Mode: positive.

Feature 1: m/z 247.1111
BIG PEAKS [above 50% of base peak]: 86.0966 [C5H12N+ loss of C5H7NO3S]	104.0529 [C4H10NS+ loss of C6H9NO3]	116.0707 [C5H10NO2+ loss of C5H9NOS] | MID-SIZE PEAKS [15-50%]: 56.0500 [C3H6N+ loss of C7H13NO3S]	70.0655 [C4H8N+ loss of C6H11NO3S]	88.0395 [C3H6NO2+ loss of C7H13NOS]	102.0373 [C4H8NS+ loss of C6H11NO3]	132.1022 [C6H14NO2+ loss of C4H5NOS]	166.0864 [C9H12NO2+ loss of CH7NOS]	201.1239 [C9H17N2O3+ loss of CH2S]	212.0914	247.1086 [C10H19N2O3S+ precursor] | SMALL PEAKS [below 15%]: 55.0779	72.0812 [C4H10N+ loss of C6H9NO3S]	84.0811 [C5H10N+ loss of C5H9NO3S]	85.0288 [C4H5O2+ loss of C6H14N2OS]	87.0557 [C3H7N2O+ loss of C7H12O2S]	110.0721	113.1070 [C6H13N2+ loss of C4H6O3S]	141.1027 [C7H13N2O+ loss of C3H6O2S]	147.1130 [C6H15N2O2+ loss of C4H4OS]	184.0426 [C8H10NO2S+ loss of C2H9NO]	187.1076 [C8H15N2O3+ loss of C2H4S]	196.1201	202.0527 [C8H12NO3S+ loss of C2H7N]
-> [M+H]+ of C10H18N2O3S; a weak lead is Methionylproline, CSCCC(N)C(=O)N1CCCC1C(=O)O or something close to it. Likely class: Carboxylic acids and derivatives. Confidence 0.66. Elutes at 36 s.
Ranked candidates for C10H18N2O3S [M+H]+: Methionylproline, CSCCC(N)C(=O)N1CCCC1C(=O)O: 0.66; other: 0.34

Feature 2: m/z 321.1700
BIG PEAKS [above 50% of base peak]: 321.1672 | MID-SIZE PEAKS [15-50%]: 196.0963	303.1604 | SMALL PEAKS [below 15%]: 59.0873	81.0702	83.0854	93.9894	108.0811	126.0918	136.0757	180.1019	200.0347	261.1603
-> Precursor loses H2O to 303.1604. Fragments with one fitting formula: 136.0757 C8H10NO+, 126.0918 C7H12NO+, 108.0811 C7H10N+, 83.0854 C6H11+, 81.0702 C6H9+. Elutes at 170 s.

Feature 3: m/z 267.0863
BIG PEAKS [above 50% of base peak]: 203.0703 [C12H11O3+ loss of CH2O2 + H2O]	249.0759 [C13H13O5+ loss of H2O]	249.1651	267.0862 [C13H15O6+ precursor] | MID-SIZE PEAKS [15-50%]: 147.0808 [C10H11O+ loss of C3H4O5]	175.0754 [C11H11O2+ loss of C2H4O4]	179.0702 [C10H11O3+ loss of C3H4O3]	221.0813 [C12H13O4+ loss of CH2O2] | SMALL PEAKS [below 15%]: 55.0550 [C4H7+]	70.9743	105.0703 [C8H9+ loss of C5H6O6]	155.0347 [C7H7O4+ loss of C6H8O2]	169.0136 [C7H5O5+ loss of C6H10O]	182.0495	185.0598 [C12H9O2+ loss of CH6O4]	207.0663 [C11H11O4+ loss of C2H4O2]	207.1174	220.1256
-> Likely formula C13H14O6 ([M+H]+, ion C13H15O6+). Confidence 0.77. Elutes at 178 s.

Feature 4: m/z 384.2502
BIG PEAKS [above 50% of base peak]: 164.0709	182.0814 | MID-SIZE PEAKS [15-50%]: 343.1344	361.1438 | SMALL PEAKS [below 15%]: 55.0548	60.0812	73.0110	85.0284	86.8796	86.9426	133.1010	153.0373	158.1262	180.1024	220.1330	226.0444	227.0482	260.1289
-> Fragments with one fitting formula: 133.1010 C10H13+, 85.0284 C4H5O2+, 60.0812 C3H10N+, 55.0548 C4H7+. Elutes at 205 s.

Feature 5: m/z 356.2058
BIG PEAKS [above 50% of base peak]: 238.1805 [C14H24NO2+ loss of C4H6O4] | MID-SIZE PEAKS [15-50%]: 220.1700 [C14H22NO+ loss of C4H8O5]	308.1859 [C17H26NO4+ loss of CH4O2] | SMALL PEAKS [below 15%]: 67.0546 [C5H7+]	81.0701 [C6H9+]	136.0625	161.1318 [C12H17+ loss of C6H13NO6]	191.1428 [C13H19O+ loss of C5H11NO5]	226.1816	232.0942	239.1831	254.9903
-> Likely formula C18H29NO6 ([M+H]+, ion C18H30NO6+). Confidence 0.71. Elutes at 218 s.

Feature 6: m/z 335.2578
BIG PEAKS [above 50% of base peak]: 147.1174 [C11H15+ loss of C10H20O3]	166.0686	299.2356	317.2481 [C21H33O2+ loss of H2O] | MID-SIZE PEAKS [15-50%]: 81.0703 [C6H9+]	93.0700 [C7H9+]	95.0858 [C7H11+]	107.0857 [C8H11+]	119.0855 [C9H11+]	121.1015 [C9H13+]	133.1013 [C10H13+]	135.1171 [C10H15+]	145.1015 [C11H13+ loss of C10H22O3]	159.1170 [C12H15+ loss of C9H20O3]	161.1328 [C12H17+ loss of C9H18O3]	173.1324 [C13H17+ loss of C8H18O3]	187.1487 [C14H19+ loss of C7H16O3]	210.1131	255.2111 [C19H27+ loss of C2H8O3]	271.2059 [C19H27O+ loss of C2H8O2]	281.2264 [C21H29+ loss of 3 H2O]	317.2102 | SMALL PEAKS [below 15%]: 67.0546 [C5H7+]	105.0699 [C8H9+]	109.1013 [C8H13+]	131.0860 [C10H11+]	149.1330 [C11H17+ loss of C10H18O3]	171.1173 [C13H15+ loss of C8H20O3]	177.1270 [C12H17O+ loss of C9H18O2]	199.1497	201.1636 [C15H21+ loss of C6H14O3]	205.1589 [C14H21O+ loss of C7H14O2]	253.1958 [C19H25+ loss of C2H10O3]	289.2157 [C19H29O2+ loss of C2H6O]	299.2033	318.2506
-> [M+H]+ of C21H34O3; a weak lead is 11-Keto-pregnanediol, CC(O)C1CCC2C3CCC4CC(O)CCC4(C)C3C(=O)CC12C or something close to it. Likely class: Steroids and steroid derivatives. Confidence 0.62. Elutes at 247 s.
Ranked candidates for C21H34O3 [M+H]+: 11-Keto-pregnanediol, CC(O)C1CCC2C3CCC4CC(O)CCC4(C)C3C(=O)CC12C: 0.10; other: 0.90

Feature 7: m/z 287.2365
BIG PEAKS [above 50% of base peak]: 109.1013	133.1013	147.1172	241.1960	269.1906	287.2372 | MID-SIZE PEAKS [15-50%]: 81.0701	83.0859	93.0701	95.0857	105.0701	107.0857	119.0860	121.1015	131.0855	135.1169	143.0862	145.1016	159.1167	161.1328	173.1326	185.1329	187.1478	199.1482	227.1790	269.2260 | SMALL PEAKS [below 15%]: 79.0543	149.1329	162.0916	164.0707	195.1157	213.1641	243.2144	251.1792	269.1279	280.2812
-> Precursor loses H2O to 269.2260, C2H6O to 241.1960. Fragments with one fitting formula: 173.1326 C13H17+, 161.1328 C12H17+, 159.1167 C12H15+, 149.1329 C11H17+, 147.1172 C11H15+, 145.1016 C11H13+, 143.0862 C11H11+, 135.1169 C10H15+, 133.1013 C10H13+, 131.0855 C10H11+, 121.1015 C9H13+, 119.0860 C9H11+, 109.1013 C8H13+, 107.0857 C8H11+, 105.0701 C8H9+, 95.0857 C7H11+, 93.0701 C7H9+, 83.0859 C6H11+, 81.0701 C6H9+, 79.0543 C6H7+. Elutes at 252 s.

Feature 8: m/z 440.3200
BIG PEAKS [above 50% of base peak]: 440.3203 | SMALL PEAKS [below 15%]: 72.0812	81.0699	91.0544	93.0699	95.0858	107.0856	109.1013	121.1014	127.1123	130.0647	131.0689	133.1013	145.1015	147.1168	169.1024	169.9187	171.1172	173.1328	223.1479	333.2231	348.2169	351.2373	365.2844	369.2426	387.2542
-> Fragments with one fitting formula: 173.1328 C13H17+, 171.1172 C13H15+, 147.1168 C11H15+, 145.1015 C11H13+, 133.1013 C10H13+, 130.0647 C9H8N+, 127.1123 C8H15O+, 121.1014 C9H13+, 109.1013 C8H13+, 107.0856 C8H11+, 95.0858 C7H11+, 93.0699 C7H9+, 91.0544 C7H7+, 81.0699 C6H9+, 72.0812 C4H10N+. Commonly read as 130.0647 (indole methylene), 91.0544 (benzyl or tropylium), though other structures fit. Elutes at 264 s.

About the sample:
Organism or sample type: Rattus norvegicus
Acquired on: Q Exactive
Preparation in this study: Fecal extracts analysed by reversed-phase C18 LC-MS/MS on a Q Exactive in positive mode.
Run details: setting: normal light-dark cycle; treatment: prebiotic diet; material: feces
Title: ONR Primary - Rat - fecal
